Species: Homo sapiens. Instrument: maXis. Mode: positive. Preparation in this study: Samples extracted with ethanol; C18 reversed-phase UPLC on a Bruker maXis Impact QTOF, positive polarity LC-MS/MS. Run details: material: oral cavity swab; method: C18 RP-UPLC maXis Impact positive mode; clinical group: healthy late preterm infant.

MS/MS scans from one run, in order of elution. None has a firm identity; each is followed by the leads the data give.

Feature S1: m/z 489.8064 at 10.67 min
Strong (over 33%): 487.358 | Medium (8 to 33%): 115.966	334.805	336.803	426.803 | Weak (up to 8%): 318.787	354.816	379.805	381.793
Reads as inorganic or metal-containing ion.

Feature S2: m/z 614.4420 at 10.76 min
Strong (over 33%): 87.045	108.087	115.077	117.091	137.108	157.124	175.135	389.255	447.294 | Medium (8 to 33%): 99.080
By mass alone: 137.108 C8H13N2+, 87.045 C4H7O2+. No formula scored well. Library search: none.

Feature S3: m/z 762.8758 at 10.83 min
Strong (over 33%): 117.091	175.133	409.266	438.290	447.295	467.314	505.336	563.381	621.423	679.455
No formula scored well. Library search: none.

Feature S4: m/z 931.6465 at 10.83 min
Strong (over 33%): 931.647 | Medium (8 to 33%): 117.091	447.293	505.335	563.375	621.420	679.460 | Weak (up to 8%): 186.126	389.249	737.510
No formula scored well. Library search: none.

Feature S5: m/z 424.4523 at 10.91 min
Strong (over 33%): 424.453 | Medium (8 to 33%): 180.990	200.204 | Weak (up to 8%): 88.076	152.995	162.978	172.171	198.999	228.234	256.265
The ion is C28H58NO+. A better scan would help confirm this.

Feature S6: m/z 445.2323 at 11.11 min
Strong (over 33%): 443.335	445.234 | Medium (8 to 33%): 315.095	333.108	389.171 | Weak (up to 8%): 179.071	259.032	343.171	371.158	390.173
Best ion formula, uncertain: C20H39NaO7P+. Some main peaks are unassigned, so the spectrum may be mixed.

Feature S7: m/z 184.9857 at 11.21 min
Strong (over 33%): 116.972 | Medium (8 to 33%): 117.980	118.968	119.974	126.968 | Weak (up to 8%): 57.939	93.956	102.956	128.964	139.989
Reads as inorganic or metal-containing ion.

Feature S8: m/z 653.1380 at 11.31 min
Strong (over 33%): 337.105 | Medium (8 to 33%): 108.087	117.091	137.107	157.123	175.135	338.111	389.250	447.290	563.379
No formula scored well. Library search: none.

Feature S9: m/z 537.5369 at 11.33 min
Strong (over 33%): 282.280 [C18H36NO+] | Medium (8 to 33%): 281.296 [C18H37N2+]	283.283	299.307 [C18H39N2O+]	381.801	426.798 | Weak (up to 8%): 300.310	318.791	336.802	354.816
[M+H]+ of C34H68N2O2; a weak lead is N-[2-(hexadecanoylamino)ethyl]hexadecanamide, CCCCCCCCCCCCCCCC(=O)NCCNC(=O)CCCCCCCCCCCCCCC or something close to it. Class: Fatty Acyls.
Possible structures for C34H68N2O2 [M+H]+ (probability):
- N-[2-(hexadecanoylamino)ethyl]hexadecanamide, CCCCCCCCCCCCCCCC(=O)NCCNC(=O)CCCCCCCCCCCCCCC 66%
- not listed 34%

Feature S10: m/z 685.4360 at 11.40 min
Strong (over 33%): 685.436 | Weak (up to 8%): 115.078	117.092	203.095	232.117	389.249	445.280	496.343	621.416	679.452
Best ion formula, uncertain: C42H63NaO4P+. Another ion of the same compound would help confirm this.

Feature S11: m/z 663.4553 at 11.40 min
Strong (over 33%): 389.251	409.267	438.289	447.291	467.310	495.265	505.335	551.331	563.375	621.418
The ion is C42H64O4P+. A better scan would help confirm this.

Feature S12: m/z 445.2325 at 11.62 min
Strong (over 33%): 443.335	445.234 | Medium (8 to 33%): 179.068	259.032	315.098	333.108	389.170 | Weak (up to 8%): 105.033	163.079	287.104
Best ion formula, uncertain: C20H39NaO7P+.

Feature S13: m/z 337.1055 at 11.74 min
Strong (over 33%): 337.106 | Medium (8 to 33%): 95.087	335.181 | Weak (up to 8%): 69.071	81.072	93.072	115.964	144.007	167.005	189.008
By mass alone: 95.087 C7H11+, 69.071 C5H9+. No formula scored well. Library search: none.

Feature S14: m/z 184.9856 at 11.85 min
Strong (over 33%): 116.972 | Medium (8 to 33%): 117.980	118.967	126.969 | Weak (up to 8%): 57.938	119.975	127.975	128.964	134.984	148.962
Reads as inorganic or metal-containing ion.

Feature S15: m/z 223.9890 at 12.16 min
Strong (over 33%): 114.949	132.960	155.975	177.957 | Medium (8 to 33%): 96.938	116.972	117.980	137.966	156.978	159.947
Reads as inorganic or metal-containing ion.

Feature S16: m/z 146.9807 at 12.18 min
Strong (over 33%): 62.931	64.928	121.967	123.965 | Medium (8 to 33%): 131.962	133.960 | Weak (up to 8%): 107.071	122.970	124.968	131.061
Reads as inorganic or metal-containing ion.

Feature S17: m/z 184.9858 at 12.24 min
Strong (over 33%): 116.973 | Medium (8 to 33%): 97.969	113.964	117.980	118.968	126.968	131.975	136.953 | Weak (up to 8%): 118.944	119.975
Reads as inorganic or metal-containing ion.

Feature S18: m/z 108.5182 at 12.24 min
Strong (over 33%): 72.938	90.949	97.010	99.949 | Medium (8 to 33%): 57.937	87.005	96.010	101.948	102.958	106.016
Reads as inorganic or metal-containing ion. A better scan would help confirm this.

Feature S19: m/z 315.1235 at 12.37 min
Strong (over 33%): 105.034 [C7H5O+ benzoyl]	149.060 [C9H9O2+] | Medium (8 to 33%): 150.064 | Weak (up to 8%): 84.961	174.900	192.911	210.920	238.917	248.900	266.911
Likely Diethylene glycol dibenzoate, O=C(OCCOCCOC(=O)c1ccccc1)c1ccccc1 (C18H18O5, [M+H]+). A better scan would help confirm this.
Possible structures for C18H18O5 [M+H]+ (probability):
- Diethylene glycol dibenzoate, O=C(OCCOCCOC(=O)c1ccccc1)c1ccccc1 87%
- not listed 13%

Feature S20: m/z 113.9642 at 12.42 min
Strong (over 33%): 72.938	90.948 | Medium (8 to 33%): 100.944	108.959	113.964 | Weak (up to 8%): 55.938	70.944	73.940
Reads as inorganic or metal-containing ion.

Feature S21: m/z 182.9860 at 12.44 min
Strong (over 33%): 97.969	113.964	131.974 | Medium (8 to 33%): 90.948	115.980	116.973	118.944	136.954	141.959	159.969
Reads as inorganic or metal-containing ion.

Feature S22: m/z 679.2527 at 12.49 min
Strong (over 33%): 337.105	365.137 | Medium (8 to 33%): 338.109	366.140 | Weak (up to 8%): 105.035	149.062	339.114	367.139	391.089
Tentative formulas, best first: C40H39O10+ (score 0.16, explains 96%). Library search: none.
